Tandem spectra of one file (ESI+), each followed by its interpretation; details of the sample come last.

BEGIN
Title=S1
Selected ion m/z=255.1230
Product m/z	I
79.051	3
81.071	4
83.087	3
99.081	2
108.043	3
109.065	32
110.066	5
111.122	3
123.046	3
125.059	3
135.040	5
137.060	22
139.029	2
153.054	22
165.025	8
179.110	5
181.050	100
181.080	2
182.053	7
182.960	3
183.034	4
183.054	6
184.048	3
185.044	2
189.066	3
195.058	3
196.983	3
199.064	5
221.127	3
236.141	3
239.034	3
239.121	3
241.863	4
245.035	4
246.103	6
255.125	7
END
Mass differences fit C6H10O4 to 109.065. Best ion formula, uncertain: C13H19O5+. (p = 0.80). It comes off at 5.6 min.

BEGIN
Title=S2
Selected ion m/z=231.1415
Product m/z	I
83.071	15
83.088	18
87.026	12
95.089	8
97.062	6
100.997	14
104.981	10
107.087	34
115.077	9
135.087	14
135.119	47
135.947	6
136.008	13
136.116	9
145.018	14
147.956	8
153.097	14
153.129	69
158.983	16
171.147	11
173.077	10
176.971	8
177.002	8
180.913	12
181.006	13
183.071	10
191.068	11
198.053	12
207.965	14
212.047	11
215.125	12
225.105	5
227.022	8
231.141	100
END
Mass differences fit C6H6 to 153.097. Fragments with one fitting formula: 153.129 C10H17O+. No confident formula. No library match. It comes off at 5.6 min.

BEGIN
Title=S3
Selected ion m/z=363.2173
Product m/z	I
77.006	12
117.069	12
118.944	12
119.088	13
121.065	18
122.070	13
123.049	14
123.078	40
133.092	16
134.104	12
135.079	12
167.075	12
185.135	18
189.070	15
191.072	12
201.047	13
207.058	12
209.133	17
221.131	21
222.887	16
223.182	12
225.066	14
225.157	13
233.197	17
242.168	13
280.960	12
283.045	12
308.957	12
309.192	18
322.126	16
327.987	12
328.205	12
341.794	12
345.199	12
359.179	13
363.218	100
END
Best ion formula, uncertain: C21H31O5+. A better scan would help confirm this. Some main peaks are unassigned, so the spectrum may be mixed. It comes off at 5.6 min.

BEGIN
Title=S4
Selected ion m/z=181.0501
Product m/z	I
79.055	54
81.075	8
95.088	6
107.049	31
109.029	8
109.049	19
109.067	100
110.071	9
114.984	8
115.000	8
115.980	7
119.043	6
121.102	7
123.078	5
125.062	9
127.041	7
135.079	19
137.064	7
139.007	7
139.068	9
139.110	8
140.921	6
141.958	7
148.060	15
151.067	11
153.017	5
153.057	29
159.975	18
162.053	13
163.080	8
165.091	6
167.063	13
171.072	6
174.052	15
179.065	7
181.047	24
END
Mass differences fit CO to 153.057. The ion is C9H9O4+. A better scan would help confirm this. Some main peaks are unassigned, so the spectrum may be mixed. It comes off at 5.6 min.

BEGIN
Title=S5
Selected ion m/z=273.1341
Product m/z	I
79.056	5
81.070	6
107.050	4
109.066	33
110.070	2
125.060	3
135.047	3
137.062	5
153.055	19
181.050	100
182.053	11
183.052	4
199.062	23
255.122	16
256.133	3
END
Best ion formula, uncertain: C13H21O6+. Another ion of the same compound would help confirm this. Some main peaks are unassigned, so the spectrum may be mixed. It comes off at 5.6 min.

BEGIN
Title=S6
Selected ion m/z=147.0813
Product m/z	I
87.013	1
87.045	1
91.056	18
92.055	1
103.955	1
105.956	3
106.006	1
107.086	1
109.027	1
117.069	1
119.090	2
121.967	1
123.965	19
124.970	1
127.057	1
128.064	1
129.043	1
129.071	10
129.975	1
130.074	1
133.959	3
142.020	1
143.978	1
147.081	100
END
Mass differences fit H2O to 129.071. Ion C10H11O+, likely [M+H]+ of C10H10O; structure open. (p = 0.86). It comes off at 5.6 min.
Structure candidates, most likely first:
  6% 2-methylidene-4-phenyloxetane, C=C1CC(c2ccccc2)O1 as [M+H]+
  4% 4-phenylbutyric acid, O=C(O)CCCc1ccccc1 as [M+H-H2O]+
  90% none of these

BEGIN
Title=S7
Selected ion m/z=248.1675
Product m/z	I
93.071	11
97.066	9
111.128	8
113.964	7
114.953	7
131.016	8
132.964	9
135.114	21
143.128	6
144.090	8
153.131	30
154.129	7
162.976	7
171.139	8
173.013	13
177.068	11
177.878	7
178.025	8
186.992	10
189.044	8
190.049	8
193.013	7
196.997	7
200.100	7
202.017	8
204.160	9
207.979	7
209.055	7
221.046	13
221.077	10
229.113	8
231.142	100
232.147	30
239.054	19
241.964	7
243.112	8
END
Mass differences fit NH3 to 231.142. Best ion formula, uncertain: C12H26NO2S+. It comes off at 5.6 min.

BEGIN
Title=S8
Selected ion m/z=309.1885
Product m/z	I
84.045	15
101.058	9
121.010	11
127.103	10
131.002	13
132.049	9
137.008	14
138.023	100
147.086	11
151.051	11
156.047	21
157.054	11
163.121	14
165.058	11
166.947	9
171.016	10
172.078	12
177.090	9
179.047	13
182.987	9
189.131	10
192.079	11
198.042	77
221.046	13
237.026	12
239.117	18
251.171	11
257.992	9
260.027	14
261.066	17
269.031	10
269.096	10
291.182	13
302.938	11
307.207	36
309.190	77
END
Fragments with one fitting formula: 84.045 C4H6NO+. No confident formula. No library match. It comes off at 5.7 min.

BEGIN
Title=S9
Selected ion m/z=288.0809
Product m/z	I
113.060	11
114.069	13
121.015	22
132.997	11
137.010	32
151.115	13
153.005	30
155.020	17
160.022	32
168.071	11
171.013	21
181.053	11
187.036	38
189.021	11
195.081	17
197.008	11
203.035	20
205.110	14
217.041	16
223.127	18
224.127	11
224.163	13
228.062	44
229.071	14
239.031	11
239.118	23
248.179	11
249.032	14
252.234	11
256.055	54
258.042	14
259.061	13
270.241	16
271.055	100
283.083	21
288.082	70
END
Mass differences fit NH3 to 271.055, C2H4O2 to 228.062. Tentative formulas, best first: C14H14N3O2S+ (score 0.29, explains 33%). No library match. It comes off at 5.7 min.

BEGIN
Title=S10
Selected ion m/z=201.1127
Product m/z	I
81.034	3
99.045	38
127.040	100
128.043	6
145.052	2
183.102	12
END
Mass differences fit H2O to 183.102. Best ion formula, uncertain: C10H17O4+. Another ion of the same compound would help confirm this. (p = 0.72). It comes off at 6.0 min.

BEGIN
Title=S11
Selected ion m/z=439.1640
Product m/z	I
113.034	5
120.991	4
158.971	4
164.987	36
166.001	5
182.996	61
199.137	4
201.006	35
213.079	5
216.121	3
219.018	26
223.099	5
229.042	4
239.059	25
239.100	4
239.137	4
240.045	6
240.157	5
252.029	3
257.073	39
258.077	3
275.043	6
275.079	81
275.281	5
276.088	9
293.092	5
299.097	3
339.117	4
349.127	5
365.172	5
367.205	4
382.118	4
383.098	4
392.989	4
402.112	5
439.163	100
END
Tentative formulas, best first: C19H27N4O6S+ (score 0.20, explains 88%). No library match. It comes off at 6.0 min.

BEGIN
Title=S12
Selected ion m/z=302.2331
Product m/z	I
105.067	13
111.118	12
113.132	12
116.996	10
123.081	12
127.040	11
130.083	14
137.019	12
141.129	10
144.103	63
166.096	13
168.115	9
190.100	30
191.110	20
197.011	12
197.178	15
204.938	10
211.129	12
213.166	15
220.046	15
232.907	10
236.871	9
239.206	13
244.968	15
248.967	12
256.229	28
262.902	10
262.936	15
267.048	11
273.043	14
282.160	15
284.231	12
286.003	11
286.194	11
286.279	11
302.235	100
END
Mass differences fit CH2O2 to 256.229. Best ion formula, uncertain: C16H32NO4+. Some main peaks are unassigned, so the spectrum may be mixed. It comes off at 6.0 min.

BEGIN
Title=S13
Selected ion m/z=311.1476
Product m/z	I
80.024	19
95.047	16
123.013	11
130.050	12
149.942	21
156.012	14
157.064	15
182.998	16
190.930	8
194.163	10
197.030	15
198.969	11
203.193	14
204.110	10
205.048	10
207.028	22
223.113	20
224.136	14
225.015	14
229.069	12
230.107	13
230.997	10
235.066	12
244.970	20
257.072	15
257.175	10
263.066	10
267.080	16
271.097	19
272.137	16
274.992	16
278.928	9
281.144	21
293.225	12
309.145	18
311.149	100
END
Fragments with one fitting formula: 130.050 C5H8NO3+, 80.024 C3H2N3+. No confident formula. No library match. It comes off at 6.1 min.

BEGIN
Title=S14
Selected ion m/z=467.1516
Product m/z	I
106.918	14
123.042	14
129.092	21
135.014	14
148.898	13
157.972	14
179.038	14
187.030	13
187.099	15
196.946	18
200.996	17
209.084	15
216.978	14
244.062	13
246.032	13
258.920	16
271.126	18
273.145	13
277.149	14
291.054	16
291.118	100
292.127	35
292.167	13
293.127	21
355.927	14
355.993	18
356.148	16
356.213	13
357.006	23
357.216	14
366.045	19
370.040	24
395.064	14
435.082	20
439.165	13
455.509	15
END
Fragments with one fitting formula: 129.092 C7H13O2+. No confident formula. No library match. It comes off at 6.1 min.

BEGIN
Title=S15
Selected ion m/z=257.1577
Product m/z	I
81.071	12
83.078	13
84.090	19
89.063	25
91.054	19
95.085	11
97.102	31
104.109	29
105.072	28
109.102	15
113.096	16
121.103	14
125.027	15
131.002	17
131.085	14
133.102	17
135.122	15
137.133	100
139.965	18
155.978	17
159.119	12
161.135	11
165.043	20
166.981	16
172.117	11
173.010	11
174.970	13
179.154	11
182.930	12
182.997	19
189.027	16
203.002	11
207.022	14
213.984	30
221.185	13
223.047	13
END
Fragments with one fitting formula: 137.133 C10H17+, 109.102 C8H13+, 97.102 C7H13+. No confident formula. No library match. It comes off at 6.2 min.

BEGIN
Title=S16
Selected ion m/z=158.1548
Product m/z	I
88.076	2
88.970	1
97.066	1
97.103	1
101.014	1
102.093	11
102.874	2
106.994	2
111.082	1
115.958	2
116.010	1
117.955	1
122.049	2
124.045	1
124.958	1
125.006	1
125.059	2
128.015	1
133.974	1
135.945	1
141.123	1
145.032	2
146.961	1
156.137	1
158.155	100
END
Mass differences fit C4H8 to 102.093. Fragments with one fitting formula: 88.076 C4H10NO+. No confident formula. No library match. It comes off at 6.2 min.

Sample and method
Species: Mus musculus
Instrument: maXis 4G
Preparation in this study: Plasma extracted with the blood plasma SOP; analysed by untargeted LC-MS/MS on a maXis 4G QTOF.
Group: germ-free mouse
Study: Nobel twin study blood plasma
